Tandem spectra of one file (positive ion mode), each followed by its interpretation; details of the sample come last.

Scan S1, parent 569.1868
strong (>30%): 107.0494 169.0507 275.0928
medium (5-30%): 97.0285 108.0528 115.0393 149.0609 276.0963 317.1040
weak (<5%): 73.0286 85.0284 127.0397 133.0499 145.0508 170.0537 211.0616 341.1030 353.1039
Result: Likely formula C26H32O14 ([M+H]+, ion C26H33O14+). Observed at 208 s.
Ranked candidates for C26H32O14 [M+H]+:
  O=C(CCc1ccc(O)cc1)c1c(O)cc(O)cc1OC1OC(COC2OCC(O)C(O)C2O)C(O)C(O)C1O, p=0.30
  Phloretin xylosyl-galactoside, O=C(CCc1ccc(O)cc1)c1c(O)cc(O)cc1OC1OC(CO)C(O)C(O)C1OC1OC(CO)C(O)C1O, p=0.04
  none of these, p=0.66
Annotated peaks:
  97.0285: C5H5O2+
  107.0494: C7H7O+
  115.0393: C5H7O3+
  127.0397: C6H7O3+
  145.0508: C6H9O4+
  149.0609: C9H9O2+
  169.0507: C8H9O4+
  275.0928: C15H15O5+
  317.1040: C17H17O6+
  341.1030: C19H17O6+

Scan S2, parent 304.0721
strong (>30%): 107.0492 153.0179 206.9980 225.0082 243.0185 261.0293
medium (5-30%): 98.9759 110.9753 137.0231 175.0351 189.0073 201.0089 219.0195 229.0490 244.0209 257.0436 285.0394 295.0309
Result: Likely calcium adduct ion: CaC10H18NO7+. Observed at 208 s.

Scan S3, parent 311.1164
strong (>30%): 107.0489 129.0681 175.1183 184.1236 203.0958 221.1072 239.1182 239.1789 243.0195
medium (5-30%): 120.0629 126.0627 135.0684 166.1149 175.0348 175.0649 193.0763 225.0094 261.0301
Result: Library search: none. No confident formula. Observed at 219 s.

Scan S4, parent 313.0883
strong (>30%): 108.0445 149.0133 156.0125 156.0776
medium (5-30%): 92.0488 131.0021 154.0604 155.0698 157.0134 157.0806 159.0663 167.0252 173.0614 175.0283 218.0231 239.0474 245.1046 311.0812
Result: [M+H]+ of C12H14N4O4S; best candidate, uncertain: Sulfadimethoxine, COc1cc(NS(=O)(=O)c2ccc(N)cc2)nc(OC)n1. The selected precursor is its M+2 isotope peak. Observed at 230 s.

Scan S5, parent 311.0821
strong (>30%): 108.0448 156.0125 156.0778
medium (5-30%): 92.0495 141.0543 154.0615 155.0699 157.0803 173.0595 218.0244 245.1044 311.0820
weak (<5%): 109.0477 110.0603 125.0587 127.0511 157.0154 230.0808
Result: [M+H]+ of C12H14N4O4S, probably Sulfadimethoxine, COc1cc(NS(=O)(=O)c2ccc(N)cc2)nc(OC)n1. Observed at 234 s.
Ranked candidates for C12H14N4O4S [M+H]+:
  Sulfadimethoxine, COc1cc(NS(=O)(=O)c2ccc(N)cc2)nc(OC)n1, p=0.79
  sulphamoprine, COc1cc(OC)nc(NS(=O)(=O)c2ccc(N)cc2)n1, p=0.09
  Sulfadoxine, COc1ncnc(NS(=O)(=O)c2ccc(N)cc2)c1OC, p=0.05
  none of these, p=0.07
Annotated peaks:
  92.0495: C6H6N+ (*c1ccc(N)cc1)
  108.0448: C6H6NO+
  127.0511: C5H7N2O2+ (loss of C7H8N2O2S)
  141.0543: C7H9O3+ (loss of C5H6N4OS)
  154.0615: C6H8N3O2+ (*Nc1cc(OC)nc(OC)n1)
  155.0699: C8H11O3+ (loss of C4H4N4OS)
  156.0125: C6H6NO2S+ (*S(=O)(=O)c1ccc(N)cc1)
  156.0778: C6H10N3O2+ (*Nc1cc(OC)nc(OC)n1)
  218.0244: C6H8N3O4S+ (*S(=O)(=O)Nc1cc(OC)nc(OC)n1)
  245.1044: C12H13N4O2+ (loss of H2O2S)
  311.0820: C12H15N4O4S+ (precursor)

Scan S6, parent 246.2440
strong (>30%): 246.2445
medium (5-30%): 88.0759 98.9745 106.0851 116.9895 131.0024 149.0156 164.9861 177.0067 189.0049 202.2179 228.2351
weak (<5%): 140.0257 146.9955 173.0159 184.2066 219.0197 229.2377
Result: The ion is C14H32NO2+. Observed at 273 s.

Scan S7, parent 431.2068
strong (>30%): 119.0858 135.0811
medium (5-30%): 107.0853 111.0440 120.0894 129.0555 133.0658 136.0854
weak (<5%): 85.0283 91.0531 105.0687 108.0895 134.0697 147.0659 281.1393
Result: Tentative composition C24H31O7+. Observed at 348 s.
Annotated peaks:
  107.0853: C8H11+
  111.0440: C6H7O2+
  119.0858: C9H11+
  129.0555: C6H9O3+
  133.0658: C9H9O+
  135.0811: C9H11O+

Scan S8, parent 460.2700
strong (>30%): 119.0859 135.0813
medium (5-30%): 107.0860 120.0894
weak (<5%): 111.0443 129.0550 133.0661 136.0854 147.0674 200.0442 281.1383 415.2155
Result: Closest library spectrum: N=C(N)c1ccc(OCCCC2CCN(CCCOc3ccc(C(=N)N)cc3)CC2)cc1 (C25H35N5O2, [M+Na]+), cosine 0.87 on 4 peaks; too weak to name it. No confident formula. Observed at 349 s.

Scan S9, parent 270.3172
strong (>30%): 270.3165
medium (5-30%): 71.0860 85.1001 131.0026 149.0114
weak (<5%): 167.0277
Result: The ion is C18H40N+. Observed at 440 s.

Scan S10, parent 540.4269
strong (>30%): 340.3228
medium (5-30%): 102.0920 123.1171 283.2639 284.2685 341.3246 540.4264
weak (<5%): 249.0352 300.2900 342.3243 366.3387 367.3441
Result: Likely formula C31H57NO6 ([M+H]+, ion C31H58NO6+). Likely class: Fatty Acyls. Observed at 443 s.
Ranked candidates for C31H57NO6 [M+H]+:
  CCCCCCCCCCCCCCCC(=O)OCCN1C(C)(C)CC(OC(=O)CCC(=O)O)CC1(C)C (in silico), p=0.23
  none of these, p=0.77
Annotated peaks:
  102.0920: C5H12NO+
  123.1171: C9H15+
  283.2639: C18H35O2+
  340.3228: C21H42NO2+
  366.3387: C23H44NO2+ (loss of C8H14O4)
  540.4264: C31H58NO6+ (precursor)

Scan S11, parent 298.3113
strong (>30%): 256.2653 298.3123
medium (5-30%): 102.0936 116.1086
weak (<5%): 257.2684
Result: Likely formula C19H39NO ([M+H]+, ion C19H40NO+). Observed at 526 s.
Ranked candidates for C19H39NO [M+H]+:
  Hexadecanoic acid propylamide, CCCCCCCCCCCCCCCC(=O)NCCC, p=0.15
  Palmitoylisopropylamide, CCCCCCCCCCCCCCCC(=O)NC(C)C, p=0.09
  none of these, p=0.76
Annotated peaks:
  116.1086: C6H14NO+ (loss of C13H26)
  256.2653: C16H34NO+ (loss of C3H6)
  298.3123: C19H40NO+ (precursor)

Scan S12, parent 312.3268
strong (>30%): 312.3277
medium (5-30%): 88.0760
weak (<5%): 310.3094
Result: Likely formula C20H41NO ([M+H]+, ion C20H42NO+). Observed at 535 s.
Ranked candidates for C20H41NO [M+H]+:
  4-hexadecylmorpholine, CCCCCCCCCCCCCCCCN1CCOCC1, p=0.20
  none of these, p=0.80
Annotated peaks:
  88.0760: C4H10NO+
  312.3277: C20H42NO+ (precursor)

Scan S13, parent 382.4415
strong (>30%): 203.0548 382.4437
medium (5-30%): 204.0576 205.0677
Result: Tentative composition C26H56N+. This scan alone may not settle the call. Observed at 543 s.

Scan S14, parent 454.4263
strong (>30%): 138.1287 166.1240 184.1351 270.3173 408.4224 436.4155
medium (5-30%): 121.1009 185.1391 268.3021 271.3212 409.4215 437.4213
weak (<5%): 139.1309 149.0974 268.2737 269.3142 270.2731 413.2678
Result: Tentatively 10-(octadecylamino)-10-oxodecanoic acid, CCCCCCCCCCCCCCCCCCNC(=O)CCCCCCCCC(=O)O or a related isomer (C28H55NO3, [M+H]+). Observed at 556 s.
Ranked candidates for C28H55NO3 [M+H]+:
  10-(octadecylamino)-10-oxodecanoic acid, CCCCCCCCCCCCCCCCCCNC(=O)CCCCCCCCC(=O)O, p=0.68
  none of these, p=0.32
Annotated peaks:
  121.1009: C9H13+
  138.1287: C9H16N+
  166.1240: C10H16NO+
  184.1351: C10H18NO2+
  268.3021: C18H38N+ (loss of C10H18O3)
  270.3173: C18H40N+ (loss of C10H16O3)
  408.4224: C27H54NO+ (loss of CH2O2)
  436.4155: C28H54NO2+ (loss of H2O)

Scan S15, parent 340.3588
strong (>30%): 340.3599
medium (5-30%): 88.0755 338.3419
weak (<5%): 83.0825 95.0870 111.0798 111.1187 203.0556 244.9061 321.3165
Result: Likely formula C22H45NO ([M+H]+, ion C22H46NO+). Observed at 572 s.
Ranked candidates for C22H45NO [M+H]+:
  4-octadecylmorpholine, CCCCCCCCCCCCCCCCCCN1CCOCC1, p=0.12
  none of these, p=0.88
Annotated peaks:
  88.0755: C4H10NO+
  95.0870: C7H11+
  111.0798: C7H11O+
  111.1187: C8H15+
  340.3599: C22H46NO+ (precursor)

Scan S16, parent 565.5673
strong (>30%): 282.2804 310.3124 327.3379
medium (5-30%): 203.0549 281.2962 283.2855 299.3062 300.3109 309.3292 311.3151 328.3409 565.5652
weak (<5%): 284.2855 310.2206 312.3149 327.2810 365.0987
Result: Likely N-[2-(hexadecanoylamino)ethyl]octadecanamide, CCCCCCCCCCCCCCCCCC(=O)NCCNC(=O)CCCCCCCCCCCCCCC or a close isomer (C36H72N2O2, [M+H]+). Observed at 590 s.
Ranked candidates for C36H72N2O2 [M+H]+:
  N-[2-(hexadecanoylamino)ethyl]octadecanamide, CCCCCCCCCCCCCCCCCC(=O)NCCNC(=O)CCCCCCCCCCCCCCC, p=0.73
  none of these, p=0.27
Annotated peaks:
  281.2962: C18H37N2+
  282.2804: C18H36NO+
  299.3062: C18H39N2O+
  309.3292: C20H41N2+
  310.3124: C20H40NO+
  327.3379: C20H43N2O+
  565.5652: C36H73N2O2+ (precursor)

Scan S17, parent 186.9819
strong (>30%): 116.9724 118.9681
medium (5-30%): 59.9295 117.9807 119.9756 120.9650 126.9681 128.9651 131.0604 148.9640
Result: Likely inorganic or metal-containing ion. Observed at 597 s.

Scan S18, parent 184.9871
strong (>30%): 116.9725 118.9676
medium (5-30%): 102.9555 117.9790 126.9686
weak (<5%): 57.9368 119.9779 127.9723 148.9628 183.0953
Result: Likely inorganic or metal-containing ion. Observed at 599 s.

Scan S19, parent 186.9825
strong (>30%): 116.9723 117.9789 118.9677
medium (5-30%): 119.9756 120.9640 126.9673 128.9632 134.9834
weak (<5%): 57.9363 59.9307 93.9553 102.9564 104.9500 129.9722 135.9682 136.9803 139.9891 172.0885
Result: Likely inorganic or metal-containing ion. Observed at 627 s.

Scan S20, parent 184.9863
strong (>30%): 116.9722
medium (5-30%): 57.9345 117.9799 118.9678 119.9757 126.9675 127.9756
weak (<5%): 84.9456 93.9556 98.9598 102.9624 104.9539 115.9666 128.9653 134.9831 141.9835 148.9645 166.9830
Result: Likely inorganic or metal-containing ion. Observed at 631 s.

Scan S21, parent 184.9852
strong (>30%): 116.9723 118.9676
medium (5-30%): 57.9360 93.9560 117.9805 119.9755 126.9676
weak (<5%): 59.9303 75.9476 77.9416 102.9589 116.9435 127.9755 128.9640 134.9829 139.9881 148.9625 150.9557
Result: Likely inorganic or metal-containing ion. Observed at 662 s.

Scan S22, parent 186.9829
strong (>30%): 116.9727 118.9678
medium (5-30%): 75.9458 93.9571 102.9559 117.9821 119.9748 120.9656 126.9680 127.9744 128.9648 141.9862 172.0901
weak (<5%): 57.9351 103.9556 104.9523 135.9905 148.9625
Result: Likely inorganic or metal-containing ion. Observed at 674 s.

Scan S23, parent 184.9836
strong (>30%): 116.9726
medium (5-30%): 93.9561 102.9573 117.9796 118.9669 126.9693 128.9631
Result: Likely inorganic or metal-containing ion. Observed at 705 s.

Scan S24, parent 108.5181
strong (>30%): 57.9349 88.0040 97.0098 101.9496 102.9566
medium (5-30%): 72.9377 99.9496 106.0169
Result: Likely inorganic or metal-containing ion. This scan alone may not settle the call. Observed at 733 s.

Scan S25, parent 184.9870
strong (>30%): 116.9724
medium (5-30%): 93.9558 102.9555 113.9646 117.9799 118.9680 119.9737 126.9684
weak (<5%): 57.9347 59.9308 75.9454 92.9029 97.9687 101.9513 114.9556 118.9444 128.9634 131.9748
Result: Likely inorganic or metal-containing ion. Observed at 734 s.

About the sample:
Source given for the study: food metagenome
Acquired on: maXis
Material: supernatant from fermenting juice
Latitude and longitude as deposited: 33.07 N, 116.59 W
Time: day 1 of fermentation
Strain: apple variety Ribston Pippen
Extract: methanol
Method: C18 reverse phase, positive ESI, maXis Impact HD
Data set: GFOP - Food - Plate1-26;28
